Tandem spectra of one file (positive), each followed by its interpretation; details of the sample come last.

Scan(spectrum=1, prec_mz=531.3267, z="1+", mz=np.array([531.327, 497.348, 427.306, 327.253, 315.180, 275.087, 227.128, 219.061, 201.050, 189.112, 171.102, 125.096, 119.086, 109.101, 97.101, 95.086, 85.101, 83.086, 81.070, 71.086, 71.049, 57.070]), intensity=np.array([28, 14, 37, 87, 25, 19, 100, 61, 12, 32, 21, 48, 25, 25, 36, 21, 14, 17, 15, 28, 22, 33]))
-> Small ions: 171.102 C9H15O3+, 125.096 C8H13O+, 119.086 C9H11+, 109.101 C8H13+, 97.101 C7H13+, 95.086 C7H11+, 85.101 C6H13+, 83.086 C6H11+, 81.070 C6H9+, 71.086 C5H11+, 71.049 C4H7O+, 57.070 C4H9+. No formula scored well. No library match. Retention time: 6.8 min.

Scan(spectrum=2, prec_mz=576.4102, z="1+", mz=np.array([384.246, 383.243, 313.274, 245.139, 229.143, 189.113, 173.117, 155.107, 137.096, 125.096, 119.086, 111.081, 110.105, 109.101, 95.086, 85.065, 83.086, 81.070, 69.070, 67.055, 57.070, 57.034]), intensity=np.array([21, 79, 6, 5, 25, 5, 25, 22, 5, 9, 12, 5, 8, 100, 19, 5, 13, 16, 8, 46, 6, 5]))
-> C30H58NO9+; most likely C30H54O9 as [M+NH4]+. No structure assigned. (p = 0.77). Retention time: 6.8 min.
Assigned peaks: 57.034 C3H5O+; 57.070 C4H9+; 67.055 C5H7+; 69.070 C5H9+; 81.070 C6H9+; 83.086 C6H11+; 85.065 C5H9O+; 95.086 C7H11+; 109.101 C8H13+; 111.081 C7H11O+; 119.086 C9H11+; 125.096 C8H13O+; 137.096 C9H13O+; 155.107 C9H15O2+; 173.117 C9H17O3+; 189.113 C9H17O4+; 229.143 C12H21O4+; 245.139 C12H21O5+; 313.274 C19H37O3+

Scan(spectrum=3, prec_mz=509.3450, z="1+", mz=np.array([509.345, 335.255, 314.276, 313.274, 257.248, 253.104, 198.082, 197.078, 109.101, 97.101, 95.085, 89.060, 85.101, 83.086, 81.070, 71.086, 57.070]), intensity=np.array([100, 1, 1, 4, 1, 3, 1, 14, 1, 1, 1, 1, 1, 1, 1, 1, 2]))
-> C27H50NaO7+; most likely C27H50O7 as [M+Na]+. No structure assigned. (p = 0.81). Retention time: 6.8 min.
Assigned peaks: 57.070 C4H9+; 71.086 C5H11+; 81.070 C6H9+; 83.086 C6H11+; 85.101 C6H13+; 95.085 C7H11+; 97.101 C7H13+; 109.101 C8H13+; 197.078 C8H14NaO4+; 253.104 C11H18NaO5+; 257.248 C16H33O2+; 313.274 C19H37O3+ (C8H13NaO4 lost); 335.255 C19H36NaO3+ (C8H14O4 lost); 509.345 C27H50NaO7+ precursor

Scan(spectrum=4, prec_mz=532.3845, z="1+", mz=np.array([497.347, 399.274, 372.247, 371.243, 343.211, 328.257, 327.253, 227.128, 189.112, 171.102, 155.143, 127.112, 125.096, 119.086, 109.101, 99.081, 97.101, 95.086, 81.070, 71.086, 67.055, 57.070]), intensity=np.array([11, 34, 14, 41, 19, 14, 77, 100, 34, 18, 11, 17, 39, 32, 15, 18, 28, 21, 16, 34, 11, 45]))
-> Best ion formula, uncertain: C28H54NO8+. Retention time: 6.7 min.
Assigned peaks: 57.070 C4H9+; 67.055 C5H7+; 71.086 C5H11+; 81.070 C6H9+; 95.086 C7H11+; 97.101 C7H13+; 99.081 C6H11O+; 109.101 C8H13+; 119.086 C9H11+; 125.096 C8H13O+; 127.112 C8H15O+; 155.143 C10H19O+; 171.102 C9H15O3+; 189.112 C9H17O4+; 227.128 C12H19O4+; 327.253 C19H35O4+; 343.211 C18H31O6+ (C10H23NO2 lost); 371.243 C20H35O6+ (C8H19NO2 lost); 399.274 C22H39O6+ (C6H15NO2 lost); 497.347 C28H49O7+ (H2O + NH3 lost)

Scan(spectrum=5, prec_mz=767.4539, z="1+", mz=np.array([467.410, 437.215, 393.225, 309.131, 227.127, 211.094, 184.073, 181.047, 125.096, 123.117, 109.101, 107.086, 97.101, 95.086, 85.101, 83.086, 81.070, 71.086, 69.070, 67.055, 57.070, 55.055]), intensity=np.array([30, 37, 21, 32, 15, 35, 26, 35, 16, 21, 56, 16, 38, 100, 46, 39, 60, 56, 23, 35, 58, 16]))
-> Best ion formula, uncertain: C39H68NaO13+. This ion alone may not settle the call. (p = 0.74). Retention time: 6.8 min.
Assigned peaks: 55.055 C4H7+; 57.070 C4H9+; 67.055 C5H7+; 69.070 C5H9+; 71.086 C5H11+; 81.070 C6H9+; 83.086 C6H11+; 85.101 C6H13+; 95.086 C7H11+; 97.101 C7H13+; 107.086 C8H11+; 109.101 C8H13+; 123.117 C9H15+; 125.096 C8H13O+; 181.047 C7H10NaO4+; 184.073 C9H12O4+•; 211.094 C9H16NaO4+; 227.127 C12H19O4+; 309.131 C14H22NaO6+; 393.225 C20H34NaO6+; 437.215 C21H34NaO8+; 467.410 C29H55O4+

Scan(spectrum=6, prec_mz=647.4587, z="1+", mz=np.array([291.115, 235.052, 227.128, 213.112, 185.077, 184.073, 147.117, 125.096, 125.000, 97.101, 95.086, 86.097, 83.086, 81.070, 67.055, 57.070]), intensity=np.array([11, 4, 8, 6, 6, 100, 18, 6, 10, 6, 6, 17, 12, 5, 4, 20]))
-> Small ions: 147.117 C11H15+, 125.096 C8H13O+, 97.101 C7H13+, 95.086 C7H11+, 86.097 C5H12N+, 83.086 C6H11+, 81.070 C6H9+. No formula scored well. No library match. Retention time: 6.7 min.

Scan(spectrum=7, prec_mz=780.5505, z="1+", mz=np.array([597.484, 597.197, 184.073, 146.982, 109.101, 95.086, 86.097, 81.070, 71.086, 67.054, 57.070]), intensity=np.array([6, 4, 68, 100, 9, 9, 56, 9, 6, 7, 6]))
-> A weak lead: PC 34:2, C42H80NO8P, [M+Na]+. A better scan would help confirm this. (p = 0.68). Retention time: 6.8 min.
Assigned peaks: 57.070 C4H9+; 67.054 C5H7+; 71.086 C5H11+; 81.070 C6H9+; 86.097 C5H12N+; 95.086 C7H11+; 109.101 C8H13+; 146.982 C2H5NaO4P+

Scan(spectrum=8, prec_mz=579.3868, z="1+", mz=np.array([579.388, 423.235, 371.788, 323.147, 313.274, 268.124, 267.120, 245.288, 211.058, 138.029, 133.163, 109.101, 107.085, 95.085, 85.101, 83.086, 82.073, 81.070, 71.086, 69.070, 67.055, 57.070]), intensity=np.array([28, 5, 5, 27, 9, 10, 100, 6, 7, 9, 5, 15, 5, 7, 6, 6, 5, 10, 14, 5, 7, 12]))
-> Best ion formula, uncertain: C31H56NaO8+. Retention time: 6.8 min.
Assigned peaks: 57.070 C4H9+; 67.055 C5H7+; 69.070 C5H9+; 71.086 C5H11+; 81.070 C6H9+; 83.086 C6H11+; 85.101 C6H13+; 95.085 C7H11+; 107.085 C8H11+; 109.101 C8H13+; 211.058 C8H12NaO5+; 267.120 C12H20NaO5+; 313.274 C19H37O3+; 323.147 C15H24NaO6+; 423.235 C21H36NaO7+ (C10H20O lost); 579.388 C31H56NaO8+ precursor

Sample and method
Sample origin: Homo sapiens
Mass spectrometer: Q Exactive
Sample metadata: material: human milk
Accession: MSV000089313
